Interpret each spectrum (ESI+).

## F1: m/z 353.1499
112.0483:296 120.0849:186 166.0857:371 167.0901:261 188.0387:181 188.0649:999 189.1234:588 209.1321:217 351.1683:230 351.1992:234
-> Tentative composition C20H21N2O4+. Much of the strong signal is not assigned to this ion. Eluted at 77 s.

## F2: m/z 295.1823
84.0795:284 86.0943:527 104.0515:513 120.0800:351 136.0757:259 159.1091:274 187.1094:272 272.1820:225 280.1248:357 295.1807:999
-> By mass alone: 136.0757 C8H10NO+, 120.0800 C8H10N+, 84.0795 C5H10N+. Commonly read as 136.0757 (tyrosine immonium), 120.0800 (phenylalanine immonium), 84.0795 (lysine or pipecolate immonium), though other structures fit. No formula scored well. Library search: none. Eluted at 105 s.

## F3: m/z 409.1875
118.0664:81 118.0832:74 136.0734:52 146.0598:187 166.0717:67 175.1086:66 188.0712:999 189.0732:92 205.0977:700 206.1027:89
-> Ion formula C22H25N4O4+; adduct and structure open. Another ion of the same compound would help confirm this. Eluted at 110 s.

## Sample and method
Organism: Mus musculus
Mass spectrometer: maXis
Time: 6 months
Strain: C57Bl/6
Material: feces
Extract: ethanol-water (9:1)
Health: NASH, obesity, CD8KO
Antibiotics: none
Treatment: high-fat diet
Method: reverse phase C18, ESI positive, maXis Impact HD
Genotype: Cd8a knockout
Dataset: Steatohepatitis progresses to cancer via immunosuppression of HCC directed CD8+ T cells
